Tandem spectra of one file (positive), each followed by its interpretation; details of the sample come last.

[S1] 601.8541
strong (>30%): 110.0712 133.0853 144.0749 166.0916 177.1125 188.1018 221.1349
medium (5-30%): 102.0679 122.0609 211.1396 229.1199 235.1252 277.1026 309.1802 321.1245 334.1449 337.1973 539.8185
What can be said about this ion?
Fragments with one fitting formula: 110.0712 C5H8N3+. Elutes at 300 s.

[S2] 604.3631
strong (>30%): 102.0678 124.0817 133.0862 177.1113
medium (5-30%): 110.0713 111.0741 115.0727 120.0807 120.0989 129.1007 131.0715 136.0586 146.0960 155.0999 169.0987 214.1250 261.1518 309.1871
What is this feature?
Fragments with one fitting formula: 146.0960 C10H12N+, 133.0862 C6H13O3+, 120.0807 C8H10N+, 110.0713 C5H8N3+. Elutes at 302 s.

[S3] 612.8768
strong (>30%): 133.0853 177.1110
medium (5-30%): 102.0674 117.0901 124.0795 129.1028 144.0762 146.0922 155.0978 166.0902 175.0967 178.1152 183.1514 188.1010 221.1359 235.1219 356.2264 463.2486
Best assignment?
Fragments with one fitting formula: 146.0922 C5H12N3O2+, 144.0762 C5H10N3O2+, 129.1028 C6H13N2O+. Elutes at 302 s.

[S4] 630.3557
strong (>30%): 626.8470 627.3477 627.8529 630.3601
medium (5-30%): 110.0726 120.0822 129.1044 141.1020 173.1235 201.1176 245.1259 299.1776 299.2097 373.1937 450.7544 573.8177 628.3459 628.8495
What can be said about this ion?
Fragments with one fitting formula: 141.1020 C7H13N2O+. Elutes at 303 s.

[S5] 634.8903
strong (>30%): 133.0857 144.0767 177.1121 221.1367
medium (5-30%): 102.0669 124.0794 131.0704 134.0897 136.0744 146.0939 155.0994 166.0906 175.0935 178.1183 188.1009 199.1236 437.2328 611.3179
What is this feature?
Fragments with one fitting formula: 144.0767 C5H10N3O2+, 133.0857 C6H13O3+, 131.0704 C6H11O3+. Elutes at 305 s.

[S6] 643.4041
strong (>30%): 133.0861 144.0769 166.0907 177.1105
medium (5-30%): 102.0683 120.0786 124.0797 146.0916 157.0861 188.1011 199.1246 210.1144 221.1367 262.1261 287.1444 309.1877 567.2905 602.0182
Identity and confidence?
Fragments with one fitting formula: 157.0861 C8H13O3+, 146.0916 C5H12N3O2+, 133.0861 C6H13O3+. Elutes at 306 s.

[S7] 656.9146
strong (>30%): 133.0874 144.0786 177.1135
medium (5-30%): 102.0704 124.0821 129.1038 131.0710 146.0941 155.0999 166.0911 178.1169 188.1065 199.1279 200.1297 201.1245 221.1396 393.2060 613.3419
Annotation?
Unassigned. Elutes at 308 s.

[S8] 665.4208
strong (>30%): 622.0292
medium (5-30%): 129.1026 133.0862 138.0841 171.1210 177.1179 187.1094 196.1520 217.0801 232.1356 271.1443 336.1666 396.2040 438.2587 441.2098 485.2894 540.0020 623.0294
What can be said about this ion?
Fragments with one fitting formula: 133.0862 C6H13O3+, 129.1026 C6H13N2O+. Elutes at 310 s.

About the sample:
Organism or sample type: Homo sapiens
MS platform: maXis
Material: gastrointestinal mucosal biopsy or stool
Method: aqueous extract, maXis
Study: Human dataset
Keywords: Human, Gastrointestinal tract
Repository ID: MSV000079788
